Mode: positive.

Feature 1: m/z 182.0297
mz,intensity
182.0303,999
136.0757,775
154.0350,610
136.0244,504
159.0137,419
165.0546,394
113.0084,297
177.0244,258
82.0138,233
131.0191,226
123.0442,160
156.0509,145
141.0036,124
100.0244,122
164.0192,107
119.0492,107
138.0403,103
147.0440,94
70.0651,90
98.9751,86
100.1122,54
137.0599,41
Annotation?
Mass differences fit CO to 154.0350, CH2O2 to 136.0244. No confident formula. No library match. The spectrum may be mixed. Elutes at 0.6 min. Energy setting: 30.

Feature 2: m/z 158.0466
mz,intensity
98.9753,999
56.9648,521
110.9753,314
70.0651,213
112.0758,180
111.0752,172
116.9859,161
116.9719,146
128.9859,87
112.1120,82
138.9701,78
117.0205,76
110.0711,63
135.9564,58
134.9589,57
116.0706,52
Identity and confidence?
Low-mass fragments fit 110.0711 C5H8N3+, 70.0651 C4H8N+. Commonly read as 70.0651 (proline immonium), though other structures fit. No confident formula. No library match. The spectrum may be mixed. Elutes at 0.6 min. Energy setting: 30.

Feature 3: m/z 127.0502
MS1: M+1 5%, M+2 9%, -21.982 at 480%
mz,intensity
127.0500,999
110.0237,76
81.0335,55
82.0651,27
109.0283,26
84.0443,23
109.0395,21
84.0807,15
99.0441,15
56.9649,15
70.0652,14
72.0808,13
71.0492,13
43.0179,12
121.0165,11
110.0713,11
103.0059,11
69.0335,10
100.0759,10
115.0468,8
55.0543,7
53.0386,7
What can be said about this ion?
Mass differences fit NH3 to 110.0237, H2O to 109.0395, HNCO to 84.0443. C5H7N2O2+; most likely C5H6N2O2 as [M+H]+. No structure assigned. Elutes at 0.6 min. Energy setting: 30.

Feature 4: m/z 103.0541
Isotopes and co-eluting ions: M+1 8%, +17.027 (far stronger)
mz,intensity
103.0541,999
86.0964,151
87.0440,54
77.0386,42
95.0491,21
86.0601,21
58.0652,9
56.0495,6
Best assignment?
Low-mass fragments fit 77.0386 C6H5+. No confident formula. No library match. Elutes at 0.6 min. Energy setting: 30.

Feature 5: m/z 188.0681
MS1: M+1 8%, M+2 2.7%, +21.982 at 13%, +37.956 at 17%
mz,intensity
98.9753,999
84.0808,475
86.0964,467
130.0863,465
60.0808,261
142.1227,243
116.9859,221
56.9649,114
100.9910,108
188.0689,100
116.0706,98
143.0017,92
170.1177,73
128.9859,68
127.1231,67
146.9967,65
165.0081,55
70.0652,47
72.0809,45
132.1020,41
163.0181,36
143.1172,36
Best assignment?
Composition C9H11NNaO2+; not identified further. This ion alone may not settle the call. Some main peaks are unassigned, so the spectrum may be mixed. Elutes at 0.6 min. Energy setting: 30.

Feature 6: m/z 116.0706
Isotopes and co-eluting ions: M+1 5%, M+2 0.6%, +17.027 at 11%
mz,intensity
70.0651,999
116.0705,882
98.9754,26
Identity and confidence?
Mass differences fit CH2O2 to 70.0651. [M+H]+ of C5H9NO2, probably Proline, O=C(O)C1CCCN1. (p = 0.78). Elutes at 0.6 min. Energy setting: 30.
Structure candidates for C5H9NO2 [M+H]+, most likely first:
- Proline, O=C(O)C1CCCN1: 78%
- something else: 22%

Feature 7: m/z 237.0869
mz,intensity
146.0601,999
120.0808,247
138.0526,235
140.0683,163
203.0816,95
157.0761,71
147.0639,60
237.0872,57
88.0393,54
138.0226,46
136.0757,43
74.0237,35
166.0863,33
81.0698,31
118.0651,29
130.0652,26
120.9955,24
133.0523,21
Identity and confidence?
Ion formula probably C11H13N2O4+. (p = 0.86) The spectrum may be mixed. Elutes at 0.6 min. Energy setting: 30.
Structure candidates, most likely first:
- 3-(5-hydroxy-1H-indol-3-yl)-2-oxopropanoic acid, O=C(O)C(=O)Cc1c[nH]c2ccc(O)cc12 as [M+NH4]+: 14%
- Formylkynurenine, NC(CC(=O)c1ccccc1NC=O)C(=O)O as [M+H]+: 4%
- something else: 82%

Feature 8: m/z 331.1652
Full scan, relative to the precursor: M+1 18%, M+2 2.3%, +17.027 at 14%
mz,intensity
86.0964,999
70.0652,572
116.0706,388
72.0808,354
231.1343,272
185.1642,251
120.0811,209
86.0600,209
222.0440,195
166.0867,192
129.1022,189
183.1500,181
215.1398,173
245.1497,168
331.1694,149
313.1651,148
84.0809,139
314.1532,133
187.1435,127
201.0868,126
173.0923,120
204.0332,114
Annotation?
[2M+H]+ of C9H11NO2, probably Phenylalanine, NC(Cc1ccccc1)C(=O)O. This ion alone may not settle the call. (p = 0.86). Elutes at 0.6 min. Energy setting: 30.

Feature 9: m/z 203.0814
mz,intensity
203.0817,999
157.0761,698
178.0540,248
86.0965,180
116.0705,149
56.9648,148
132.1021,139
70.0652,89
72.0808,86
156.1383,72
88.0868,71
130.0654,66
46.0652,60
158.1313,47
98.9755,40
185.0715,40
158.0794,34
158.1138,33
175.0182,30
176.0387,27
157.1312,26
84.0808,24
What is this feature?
Mass differences fit CH2O2 to 157.0761. C11H11N2O2+; most likely C11H10N2O2 as [M+H]+. No structure assigned. The spectrum may be mixed. Elutes at 0.6 min. Energy setting: 30.

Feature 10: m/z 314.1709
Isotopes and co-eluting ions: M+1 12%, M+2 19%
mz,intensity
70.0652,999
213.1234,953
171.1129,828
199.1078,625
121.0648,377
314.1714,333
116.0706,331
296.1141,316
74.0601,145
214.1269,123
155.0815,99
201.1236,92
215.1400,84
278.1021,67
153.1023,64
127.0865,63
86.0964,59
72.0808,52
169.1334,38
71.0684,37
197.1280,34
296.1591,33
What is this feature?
Likely Thr-Pro-Pro, CC(O)C(N)C(=O)N1CCCC1C(=O)N1CCCC1C(=O)O or a close isomer (C14H23N3O5, [M+H]+). Class: Polypeptides. (p = 0.74). Elutes at 0.6 min. Energy setting: 30.
Structure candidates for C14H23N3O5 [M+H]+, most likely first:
- Thr-Pro-Pro, CC(O)C(N)C(=O)N1CCCC1C(=O)N1CCCC1C(=O)O: 74%
- something else: 26%

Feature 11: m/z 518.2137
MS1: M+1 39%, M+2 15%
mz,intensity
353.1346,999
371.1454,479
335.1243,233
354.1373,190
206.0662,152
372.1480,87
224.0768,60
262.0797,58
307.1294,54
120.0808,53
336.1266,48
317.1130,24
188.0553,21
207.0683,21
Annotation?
Low-mass fragments fit 120.0808 C8H10N+. Candidate ion formulas, none certain: C25H32N3O9+ (score 0.10, explains 96%). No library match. Elutes at 0.6 min. Energy setting: 30.

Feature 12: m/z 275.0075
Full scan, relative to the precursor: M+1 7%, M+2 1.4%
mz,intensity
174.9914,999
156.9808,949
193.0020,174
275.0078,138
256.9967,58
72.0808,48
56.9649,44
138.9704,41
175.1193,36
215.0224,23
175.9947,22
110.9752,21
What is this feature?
Likely metal adduct ion. (p = 0.73). Elutes at 0.6 min. Energy setting: 30.

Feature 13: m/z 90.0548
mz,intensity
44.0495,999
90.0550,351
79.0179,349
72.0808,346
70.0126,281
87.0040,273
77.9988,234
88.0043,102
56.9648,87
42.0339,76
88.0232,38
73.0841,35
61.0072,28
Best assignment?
Mass differences fit CH2O2 to 44.0495. C3H8NO2+; most likely C3H7NO2 as [M+H]+. No structure assigned. Some main peaks are unassigned, so the spectrum may be mixed. The spectrum may be mixed. Elutes at 0.6 min. Energy setting: 30.

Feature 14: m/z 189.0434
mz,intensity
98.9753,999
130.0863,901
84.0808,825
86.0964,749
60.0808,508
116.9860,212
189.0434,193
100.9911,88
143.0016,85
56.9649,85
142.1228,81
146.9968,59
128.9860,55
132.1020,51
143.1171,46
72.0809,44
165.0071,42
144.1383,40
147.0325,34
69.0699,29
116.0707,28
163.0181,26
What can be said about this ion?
Low-mass fragments fit 84.0808 C5H10N+. Commonly read as 84.0808 (lysine or pipecolate immonium), though other structures fit. No confident formula. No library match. The spectrum may be mixed. Elutes at 0.6 min. Energy setting: 30.

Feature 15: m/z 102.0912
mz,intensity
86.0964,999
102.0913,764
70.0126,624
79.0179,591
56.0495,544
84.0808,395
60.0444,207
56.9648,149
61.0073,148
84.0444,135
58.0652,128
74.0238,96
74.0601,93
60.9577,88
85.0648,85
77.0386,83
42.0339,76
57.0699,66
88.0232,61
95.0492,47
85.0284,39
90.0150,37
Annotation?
Mass differences fit H2O to 84.0808, C2H6O to 56.0495. Composition C5H12NO+; not identified further. The spectrum may be mixed. Elutes at 0.6 min. Energy setting: 30.

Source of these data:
Species: Medicago sativa (alfalfa silage)
MS platform: Thermo Orbitrap Exploris 120
Treatment: no inoculation (water spray control)
Method: positive mode
Material: alfalfa silage
Sample metadata: sample source: CK Silage; chromatography: Reversed phase; Phenomenex Kinetex HILIC (50 x 2.1 mm, 2.6 μm)
Title: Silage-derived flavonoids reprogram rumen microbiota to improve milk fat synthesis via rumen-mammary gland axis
